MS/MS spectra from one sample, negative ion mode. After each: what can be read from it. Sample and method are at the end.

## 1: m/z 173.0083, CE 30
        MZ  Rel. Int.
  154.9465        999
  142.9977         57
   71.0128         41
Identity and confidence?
Ion formula probably C6H5O6-. This spectrum alone may not be enough to confirm it. Some main peaks are unassigned, so the spectrum may be mixed. The spectrum may be mixed. It comes off at 6.0 min.

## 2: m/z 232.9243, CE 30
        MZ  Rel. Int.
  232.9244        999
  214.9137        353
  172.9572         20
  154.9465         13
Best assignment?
Likely inorganic or metal-containing ion. Confidence 0.80. It comes off at 6.0 min.

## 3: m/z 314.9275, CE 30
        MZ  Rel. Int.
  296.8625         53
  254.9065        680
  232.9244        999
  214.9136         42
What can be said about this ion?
Likely inorganic or metal-containing ion. Confidence 0.80. It comes off at 6.0 min.

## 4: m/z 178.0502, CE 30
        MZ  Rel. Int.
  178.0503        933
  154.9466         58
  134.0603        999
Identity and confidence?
[M-H]- of C9H9NO3; best candidate, uncertain: Hippuric acid, O=C(O)CNC(=O)c1ccccc1. A better scan would help confirm this. Confidence 0.62. It comes off at 6.0 min.
Candidates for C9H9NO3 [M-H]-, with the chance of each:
Hippuric acid, O=C(O)CNC(=O)c1ccccc1: 0.62
none of these: 0.38
Peaks:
134.0603 = C8H8NO- loss of CO2
178.0503 = C9H8NO3- (precursor)

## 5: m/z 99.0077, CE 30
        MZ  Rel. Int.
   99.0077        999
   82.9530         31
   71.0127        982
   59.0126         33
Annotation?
C4H3O3-; most likely C4H4O3 as [M-H]-. No structure assigned. Confidence 0.84. It comes off at 6.0 min.
Candidates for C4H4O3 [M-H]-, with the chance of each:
2-(hydroxymethylidene)propanedial, O=CC(C=O)=CO: 0.17
none of these: 0.83
Peaks:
71.0127 = C3H3O2- loss of CO
99.0077 = C4H3O3- (precursor)

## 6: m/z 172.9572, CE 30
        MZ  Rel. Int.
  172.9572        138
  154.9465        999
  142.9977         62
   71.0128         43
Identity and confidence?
Likely inorganic or metal-containing ion. Confidence 0.80. It comes off at 6.0 min.

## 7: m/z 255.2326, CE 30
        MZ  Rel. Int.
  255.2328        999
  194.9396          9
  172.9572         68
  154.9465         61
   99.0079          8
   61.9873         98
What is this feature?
Ion formula C16H31O2-; adduct and structure open. A better scan would help confirm this. It comes off at 6.1 min.

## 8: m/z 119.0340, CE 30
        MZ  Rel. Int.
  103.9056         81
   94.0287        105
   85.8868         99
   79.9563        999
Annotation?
Ion formula probably C4H7O4-. A better scan would help confirm this. Some main peaks are unassigned, so the spectrum may be mixed. It comes off at 6.0 min.

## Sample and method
Sample origin: Mus musculus
Instrument: Thermo Q Exactive HF-X Orbitrap
Study design: Liver-specific Pptc7 knockout (AAV8-Cre in Pptc7-flox mice) was compared with control vector mice under fed or 18 h fasting conditions. The study profiles liver metabolites to explore metabolic changes from Pptc7 loss. All knockout samples are fasted and all wild-type samples are fed.
Method: HILIC negative mode
Material: Liver
Treatment: fed (control)
Genotype: wild type
Extract: acetonitrile/methanol/water 4/4/2
Title: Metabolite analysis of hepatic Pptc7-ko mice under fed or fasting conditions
